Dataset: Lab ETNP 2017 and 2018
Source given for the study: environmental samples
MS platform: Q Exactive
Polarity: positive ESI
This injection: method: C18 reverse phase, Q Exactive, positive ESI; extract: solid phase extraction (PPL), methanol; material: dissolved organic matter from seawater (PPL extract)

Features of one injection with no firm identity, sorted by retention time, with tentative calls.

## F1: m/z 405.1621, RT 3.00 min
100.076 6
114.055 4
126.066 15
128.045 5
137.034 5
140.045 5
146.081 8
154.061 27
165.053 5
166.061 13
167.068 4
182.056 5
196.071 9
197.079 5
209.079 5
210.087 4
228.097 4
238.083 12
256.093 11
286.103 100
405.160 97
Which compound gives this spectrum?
By mass alone: 154.061 C6H8N3O2+, 146.081 C6H12NO3+, 126.066 C5H8N3O+, 100.076 C5H10NO+. Formula candidates: C15H25N4O9+ (score 0.41, explains 89%). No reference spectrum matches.

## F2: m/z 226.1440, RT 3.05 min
81.071 24
98.098 44
99.082 13
99.101 12
100.077 3
114.091 4
116.107 20 C6H14NO+
164.143 6 C11H18N+ loss of CH2O3
198.149 100 C11H20NO2+ loss of CO
208.133 6 C12H18NO2+ loss of H2O
226.143 42 precursor
Which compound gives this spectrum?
Composition C12H20NO3+; not identified further. This scan alone may not settle the call.

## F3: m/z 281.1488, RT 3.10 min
84.081 2 C5H10N+
109.064 1 C7H9O+
119.086 1 C9H11+
124.076 5 C7H10NO+
133.101 2 C10H13+
135.117 1 C10H15+
137.096 1 C9H13O+
138.091 4 C8H12NO+
145.102 1 C11H13+
147.117 2 C11H15+
151.076 1 C9H11O2+
161.096 2 C11H13O+
163.111 1 C11H15O+
173.096 1 C12H13O+
175.112 4 C12H15O+
176.107 4 C11H14NO+
177.091 1 C11H13O2+
190.123 2 C12H16NO+ loss of C2H5NO3
191.106 1 C12H15O2+ loss of C2H6N2O2
192.138 1 C12H18NO+ loss of C2H3NO3
199.112 1
201.091 1 C13H13O2+ loss of CH8N2O2
203.107 2 C13H15O2+ loss of CH6N2O2
204.102 2 C12H14NO2+ loss of C2H7NO2
208.133 1 C12H18NO2+ loss of C2H3NO2
217.123 2
218.118 6 C13H16NO2+ loss of CH5NO2
220.132 3 C13H18NO2+ loss of CH3NO2
221.131 1
236.128 10 C13H18NO3+ loss of CH3NO
245.120 4
246.112 6 C14H16NO3+ loss of H2O + NH3
263.138 22 C14H19N2O3+ loss of H2O
263.175 2
264.122 15
281.149 100 precursor
Annotation?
Tentative composition C14H21N2O4+.

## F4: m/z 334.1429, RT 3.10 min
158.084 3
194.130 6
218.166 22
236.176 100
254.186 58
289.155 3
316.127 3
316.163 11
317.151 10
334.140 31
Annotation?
Mass differences fit SO3 to 254.186. Formula candidates: C13H24N3O5S+ (score 0.19, explains 55%). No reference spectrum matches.

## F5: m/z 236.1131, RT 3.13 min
159.065 100 C7H11O4+ loss of C2H7NO2
176.107 21
190.122 3
218.117 17
218.152 6
Annotation?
Likely triacetin, CC(=O)OCC(COC(C)=O)OC(C)=O (C9H14O6, [M+NH4]+).
Candidates for C9H14O6 [M+NH4]+, with the chance of each: triacetin, CC(=O)OCC(COC(C)=O)OC(C)=O, p=79%; 1,1-diacetyloxypropan-2-yl acetate, CC(=O)OC(C)C(OC(C)=O)OC(C)=O, p=4%; something else, p=17%

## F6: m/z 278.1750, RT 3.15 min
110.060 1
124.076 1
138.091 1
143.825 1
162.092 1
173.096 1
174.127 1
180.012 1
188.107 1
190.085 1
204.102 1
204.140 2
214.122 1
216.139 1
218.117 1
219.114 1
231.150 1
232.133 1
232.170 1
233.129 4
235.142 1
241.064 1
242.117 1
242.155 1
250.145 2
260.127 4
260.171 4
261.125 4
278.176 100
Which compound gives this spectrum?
Likely formula C16H23NO3 ([M+H]+, ion C16H24NO3+).

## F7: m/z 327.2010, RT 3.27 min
87.044 3
89.060 100 C4H9O2+
133.086 56 C6H13O3+
177.112 12 C8H17O4+
238.144 6
282.130 4
291.123 3
310.127 14
327.203 54 precursor
Identity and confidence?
Tentatively heptaethylene glycol, OCCOCCOCCOCCOCCOCCOCCO or a related isomer (C14H30O8, [M+H]+).
Candidates for C14H30O8 [M+H]+, with the chance of each: heptaethylene glycol, OCCOCCOCCOCCOCCOCCOCCO, p=14%; something else, p=86%

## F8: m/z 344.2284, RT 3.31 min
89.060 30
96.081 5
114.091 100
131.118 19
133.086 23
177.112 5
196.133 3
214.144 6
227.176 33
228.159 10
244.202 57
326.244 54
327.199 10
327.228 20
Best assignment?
Composition C14H34NO8+; not identified further. This scan alone may not settle the call.

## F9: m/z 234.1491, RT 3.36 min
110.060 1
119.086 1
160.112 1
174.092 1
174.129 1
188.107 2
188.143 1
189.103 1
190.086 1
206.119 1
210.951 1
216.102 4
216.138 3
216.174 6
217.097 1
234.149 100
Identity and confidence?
Composition C14H20NO2+; not identified further.

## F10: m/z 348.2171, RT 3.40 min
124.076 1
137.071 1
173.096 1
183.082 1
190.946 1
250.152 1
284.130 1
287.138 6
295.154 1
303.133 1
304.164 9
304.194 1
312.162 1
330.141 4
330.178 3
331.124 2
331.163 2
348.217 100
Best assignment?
Tentative composition C20H30NO4+. This scan alone may not settle the call.

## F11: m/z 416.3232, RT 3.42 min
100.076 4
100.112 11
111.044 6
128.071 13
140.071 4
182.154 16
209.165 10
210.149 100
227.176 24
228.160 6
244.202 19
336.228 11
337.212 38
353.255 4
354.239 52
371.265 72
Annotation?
Mass differences fit C2H7N to 371.265. By mass alone: 128.071 C6H10NO2+, 111.044 C6H7O2+, 100.112 C6H14N+. Formula: undetermined. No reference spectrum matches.

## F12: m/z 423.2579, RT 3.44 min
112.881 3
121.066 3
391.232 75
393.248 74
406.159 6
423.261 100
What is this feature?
Mass differences fit CH2O to 393.248, CH4O to 391.232. Formula candidates: C20H39O9+ (score 0.12, explains 74%). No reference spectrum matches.

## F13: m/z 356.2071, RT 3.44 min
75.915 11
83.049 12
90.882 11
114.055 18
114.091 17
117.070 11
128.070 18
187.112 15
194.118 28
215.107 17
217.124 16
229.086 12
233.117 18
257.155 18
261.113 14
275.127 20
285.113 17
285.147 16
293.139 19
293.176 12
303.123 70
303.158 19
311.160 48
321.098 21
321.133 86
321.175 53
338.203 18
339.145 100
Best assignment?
Tentative composition C18H30NO6+.

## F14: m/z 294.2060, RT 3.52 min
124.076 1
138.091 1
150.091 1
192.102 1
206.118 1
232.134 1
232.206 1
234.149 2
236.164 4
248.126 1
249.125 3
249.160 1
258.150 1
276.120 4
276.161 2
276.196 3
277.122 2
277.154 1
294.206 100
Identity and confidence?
Composition C17H28NO3+; not identified further.

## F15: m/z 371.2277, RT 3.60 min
89.060 100 C4H9O2+
107.085 5 C8H11+
119.086 6 C9H11+
125.059 4
133.086 85 C6H13O3+
135.080 5 C9H11O+
143.084 5
177.112 11 C8H17O4+
210.150 11
236.285 5
271.133 5
290.145 7
308.153 8
318.137 6
336.149 8
353.150 5
354.162 6
Identity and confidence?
Likely Octaethylene glycol, OCCOCCOCCOCCOCCOCCOCCOCCO (C16H34O9, [M+H]+). Likely class: Organooxygen compounds.
Candidates for C16H34O9 [M+H]+, with the chance of each: Octaethylene glycol, OCCOCCOCCOCCOCCOCCOCCOCCO, p=88%; something else, p=12%

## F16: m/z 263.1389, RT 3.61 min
98.096 2 C6H12N+
107.086 1 C8H11+
109.065 1 C7H9O+
110.060 1 C6H8NO+
122.060 1 C7H8NO+
124.076 5 C7H10NO+
133.101 2 C10H13+
136.070 6
138.091 1 C8H12NO+
145.101 2 C11H13+
157.101 2 C12H13+
159.080 2 C11H11O+
161.095 1 C11H13O+
162.092 4 C10H12NO+
175.112 4 C12H15O+ loss of C2H4N2O2
176.071 2 C10H10NO2+ loss of C4H9NO
176.107 4 C11H14NO+ loss of C3H5NO2
178.087 5 C10H12NO2+ loss of C4H7NO
190.123 2 C12H16NO+ loss of C2H3NO2
200.107 5 C13H14NO+ loss of CH5NO2
202.123 2 C13H16NO+ loss of CH3NO2
206.118 7 C12H16NO2+ loss of C2H3NO
217.135 2
218.117 9 C13H16NO2+ loss of CH3NO
221.130 2
228.102 4 C14H14NO2+ loss of H2O + NH3
231.014 1
231.114 1
235.107 1
235.144 4 C13H19N2O2+ loss of CO
245.130 24
245.154 3
245.166 4
246.112 11 C14H16NO3+ loss of NH3
248.017 2
263.139 100 precursor
Best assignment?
Composition C14H19N2O3+; not identified further.
